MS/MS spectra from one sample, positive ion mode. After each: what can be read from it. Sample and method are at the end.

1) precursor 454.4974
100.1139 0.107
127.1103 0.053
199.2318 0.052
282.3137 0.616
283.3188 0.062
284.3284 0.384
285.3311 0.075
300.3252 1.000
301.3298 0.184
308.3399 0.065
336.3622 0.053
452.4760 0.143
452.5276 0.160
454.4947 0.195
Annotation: Best ion formula, uncertain: C30H64NO+. A better scan would help confirm this. Retention time: 619 s.

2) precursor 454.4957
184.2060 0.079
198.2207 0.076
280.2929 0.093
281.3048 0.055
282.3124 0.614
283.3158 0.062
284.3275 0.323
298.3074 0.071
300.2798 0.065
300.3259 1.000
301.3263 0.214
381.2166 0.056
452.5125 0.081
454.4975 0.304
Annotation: Best ion formula, uncertain: C30H64NO+. A better scan would help confirm this. Retention time: 620 s.

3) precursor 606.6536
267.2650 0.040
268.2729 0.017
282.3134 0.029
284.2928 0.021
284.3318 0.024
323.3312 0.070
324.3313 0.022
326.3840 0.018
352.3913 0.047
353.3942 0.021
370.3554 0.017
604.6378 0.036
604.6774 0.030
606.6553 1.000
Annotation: Reads as siloxane background ion. A better scan would help confirm this. Retention time: 620 s.

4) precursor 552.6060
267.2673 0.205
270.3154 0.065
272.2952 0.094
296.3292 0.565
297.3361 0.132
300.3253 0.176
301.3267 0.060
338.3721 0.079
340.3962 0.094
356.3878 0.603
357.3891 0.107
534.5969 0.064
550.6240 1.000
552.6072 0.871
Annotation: Best ion formula, uncertain: C37H78NO+. Retention time: 624 s.

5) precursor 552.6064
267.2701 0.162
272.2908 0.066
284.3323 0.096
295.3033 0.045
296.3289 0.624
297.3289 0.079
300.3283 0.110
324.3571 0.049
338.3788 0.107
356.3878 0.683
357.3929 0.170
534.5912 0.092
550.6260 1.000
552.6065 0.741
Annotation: Best ion formula, uncertain: C37H78NO+. Retention time: 626 s.

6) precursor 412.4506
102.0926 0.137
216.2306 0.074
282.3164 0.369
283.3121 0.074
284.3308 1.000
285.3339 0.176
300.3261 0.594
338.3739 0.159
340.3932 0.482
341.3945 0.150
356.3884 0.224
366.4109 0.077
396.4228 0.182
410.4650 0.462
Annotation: Precursor loses C4H8 to 356.3884. Best ion formula, uncertain: C27H58NO+. A better scan would help confirm this. Retention time: 628 s.

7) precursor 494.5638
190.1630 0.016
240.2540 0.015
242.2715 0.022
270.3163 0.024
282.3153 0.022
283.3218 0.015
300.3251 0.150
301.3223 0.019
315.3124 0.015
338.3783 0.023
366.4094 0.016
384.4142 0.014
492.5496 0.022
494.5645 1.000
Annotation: Best ion formula, uncertain: C34H72N+. A better scan would help confirm this. Retention time: 629 s.

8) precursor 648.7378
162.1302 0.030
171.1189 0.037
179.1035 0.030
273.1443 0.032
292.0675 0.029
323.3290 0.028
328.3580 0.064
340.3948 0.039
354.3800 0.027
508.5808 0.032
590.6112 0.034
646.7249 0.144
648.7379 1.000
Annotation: Best ion formula, uncertain: C45H94N+. Retention time: 633 s.

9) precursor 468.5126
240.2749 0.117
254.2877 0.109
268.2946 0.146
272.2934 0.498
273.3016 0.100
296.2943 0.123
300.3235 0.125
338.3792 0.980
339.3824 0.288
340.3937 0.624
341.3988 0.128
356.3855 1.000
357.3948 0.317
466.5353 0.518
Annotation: Best ion formula, uncertain: C31H66NO+. Retention time: 635 s.

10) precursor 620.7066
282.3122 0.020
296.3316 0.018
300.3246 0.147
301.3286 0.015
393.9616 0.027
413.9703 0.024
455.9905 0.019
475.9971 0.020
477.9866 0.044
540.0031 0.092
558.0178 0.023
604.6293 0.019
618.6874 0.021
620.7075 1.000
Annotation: Reads as inorganic or metal-containing ion. A better scan would help confirm this. Retention time: 637 s.

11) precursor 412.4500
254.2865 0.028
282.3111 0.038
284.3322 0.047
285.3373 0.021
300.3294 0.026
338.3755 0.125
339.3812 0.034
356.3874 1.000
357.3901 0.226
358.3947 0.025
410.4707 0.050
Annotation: Precursor loses C4H8 to 356.3874. Composition C27H58NO+; not identified further. A better scan would help confirm this. Retention time: 638 s.

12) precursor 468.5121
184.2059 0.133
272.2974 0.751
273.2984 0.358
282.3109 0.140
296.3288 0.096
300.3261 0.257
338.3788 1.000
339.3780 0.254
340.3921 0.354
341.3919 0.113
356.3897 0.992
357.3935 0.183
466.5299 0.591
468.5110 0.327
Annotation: Best ion formula, uncertain: C31H66NO+. Retention time: 638 s.

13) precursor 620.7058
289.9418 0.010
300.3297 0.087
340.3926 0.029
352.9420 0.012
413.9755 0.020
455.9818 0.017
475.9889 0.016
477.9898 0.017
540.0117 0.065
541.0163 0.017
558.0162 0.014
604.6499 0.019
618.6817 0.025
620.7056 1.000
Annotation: Reads as inorganic or metal-containing ion. A better scan would help confirm this. Retention time: 638 s.

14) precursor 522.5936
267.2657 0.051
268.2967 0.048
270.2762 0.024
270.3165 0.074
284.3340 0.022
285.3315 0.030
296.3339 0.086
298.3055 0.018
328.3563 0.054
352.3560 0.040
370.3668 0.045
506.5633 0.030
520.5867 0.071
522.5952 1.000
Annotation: Best ion formula, uncertain: C36H76N+. A better scan would help confirm this. Retention time: 639 s.

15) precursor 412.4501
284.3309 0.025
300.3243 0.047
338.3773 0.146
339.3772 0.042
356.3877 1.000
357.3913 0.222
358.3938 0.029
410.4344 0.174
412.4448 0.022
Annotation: Precursor loses C4H8 to 356.3877. Best ion formula, uncertain: C27H58NO+. Retention time: 640 s.

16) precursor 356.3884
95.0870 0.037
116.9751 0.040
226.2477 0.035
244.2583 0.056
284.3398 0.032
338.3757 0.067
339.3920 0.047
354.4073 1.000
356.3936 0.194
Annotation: Best ion formula, uncertain: C23H50NO+. May be an in-source fragment. Some main peaks are unassigned, so the spectrum may be mixed. Retention time: 641 s.

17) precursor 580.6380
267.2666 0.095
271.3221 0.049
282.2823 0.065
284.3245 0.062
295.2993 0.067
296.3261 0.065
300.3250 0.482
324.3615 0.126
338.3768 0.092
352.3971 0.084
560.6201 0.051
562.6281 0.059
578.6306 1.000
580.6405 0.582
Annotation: Best ion formula, uncertain: C39H82NO+. Retention time: 641 s.

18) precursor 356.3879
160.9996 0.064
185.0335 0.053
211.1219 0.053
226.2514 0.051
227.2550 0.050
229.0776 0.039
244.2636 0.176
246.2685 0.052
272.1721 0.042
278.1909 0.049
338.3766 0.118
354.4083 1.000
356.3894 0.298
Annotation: Best ion formula, uncertain: C23H50NO+. May be an in-source fragment. Retention time: 642 s.

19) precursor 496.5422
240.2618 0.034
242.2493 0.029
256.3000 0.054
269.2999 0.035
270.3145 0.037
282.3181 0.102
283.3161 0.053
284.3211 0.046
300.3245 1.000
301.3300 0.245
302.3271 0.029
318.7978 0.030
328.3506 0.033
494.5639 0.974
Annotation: Best ion formula, uncertain: C33H70NO+. A better scan would help confirm this. Retention time: 643 s.

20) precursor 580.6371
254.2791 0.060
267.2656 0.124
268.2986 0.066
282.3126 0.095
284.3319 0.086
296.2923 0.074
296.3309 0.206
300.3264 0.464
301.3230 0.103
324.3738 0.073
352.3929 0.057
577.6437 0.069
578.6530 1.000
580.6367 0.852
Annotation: Composition C39H82NO+; not identified further. A better scan would help confirm this. Retention time: 644 s.

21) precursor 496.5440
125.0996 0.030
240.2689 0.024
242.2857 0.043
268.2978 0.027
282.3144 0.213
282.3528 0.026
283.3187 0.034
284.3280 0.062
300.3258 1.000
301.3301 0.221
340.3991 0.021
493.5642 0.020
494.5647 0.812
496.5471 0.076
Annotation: Best ion formula, uncertain: C33H70NO+. A better scan would help confirm this. Retention time: 644 s.

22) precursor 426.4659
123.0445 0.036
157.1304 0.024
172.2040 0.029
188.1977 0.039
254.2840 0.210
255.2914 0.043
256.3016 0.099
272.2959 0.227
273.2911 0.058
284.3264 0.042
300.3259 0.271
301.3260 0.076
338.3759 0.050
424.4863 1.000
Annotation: Best ion formula, uncertain: C28H60NO+. A better scan would help confirm this. Retention time: 645 s.

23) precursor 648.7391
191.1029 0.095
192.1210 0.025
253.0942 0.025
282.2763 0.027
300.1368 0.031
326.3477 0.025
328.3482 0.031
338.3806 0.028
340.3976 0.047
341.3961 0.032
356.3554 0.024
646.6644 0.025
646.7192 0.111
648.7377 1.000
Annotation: Best ion formula, uncertain: C45H94N+. A better scan would help confirm this. Retention time: 645 s.

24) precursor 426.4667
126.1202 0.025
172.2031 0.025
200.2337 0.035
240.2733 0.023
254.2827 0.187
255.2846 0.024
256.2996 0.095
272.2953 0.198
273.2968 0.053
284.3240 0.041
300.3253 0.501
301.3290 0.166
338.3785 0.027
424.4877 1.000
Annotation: Best ion formula, uncertain: C28H60NO+. A better scan would help confirm this. Retention time: 646 s.

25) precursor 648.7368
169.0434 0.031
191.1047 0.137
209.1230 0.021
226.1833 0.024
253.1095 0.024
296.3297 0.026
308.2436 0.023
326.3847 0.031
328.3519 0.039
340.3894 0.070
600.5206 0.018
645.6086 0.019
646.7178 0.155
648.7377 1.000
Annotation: Best ion formula, uncertain: C45H94N+. Retention time: 647 s.

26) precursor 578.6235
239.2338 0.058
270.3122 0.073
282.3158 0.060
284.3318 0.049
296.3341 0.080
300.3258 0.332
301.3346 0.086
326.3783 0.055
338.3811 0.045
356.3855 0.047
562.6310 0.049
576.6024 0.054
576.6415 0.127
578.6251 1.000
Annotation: Best ion formula, uncertain: C39H80NO+. Retention time: 648 s.

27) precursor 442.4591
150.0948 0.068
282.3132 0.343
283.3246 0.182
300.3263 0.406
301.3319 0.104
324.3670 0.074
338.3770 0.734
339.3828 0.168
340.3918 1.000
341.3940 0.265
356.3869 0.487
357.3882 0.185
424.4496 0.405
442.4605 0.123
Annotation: Precursor loses H2O to 424.4496. Best ion formula, uncertain: C28H60NO2+. A better scan would help confirm this. Retention time: 649 s.

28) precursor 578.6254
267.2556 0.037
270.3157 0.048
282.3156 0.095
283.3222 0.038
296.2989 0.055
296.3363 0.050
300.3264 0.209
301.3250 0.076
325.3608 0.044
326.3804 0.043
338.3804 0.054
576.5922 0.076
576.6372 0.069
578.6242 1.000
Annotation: Best ion formula, uncertain: C39H80NO+. A better scan would help confirm this. Retention time: 649 s.

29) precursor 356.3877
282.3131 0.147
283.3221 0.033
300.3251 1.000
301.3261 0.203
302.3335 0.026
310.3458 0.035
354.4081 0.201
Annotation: Precursor loses C4H8 to 300.3251. Candidate ion formulas, none certain: C23H50NO+ 0.47. Retention time: 654 s.

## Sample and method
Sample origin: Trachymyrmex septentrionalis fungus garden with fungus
Acquired on: maXis
Sample metadata: extract: dichloromethane-methanol 2:1; method: C18 reverse phase, ESI positive, maXis Q-TOF; material: fungus garden; strain: JKS1884
Title: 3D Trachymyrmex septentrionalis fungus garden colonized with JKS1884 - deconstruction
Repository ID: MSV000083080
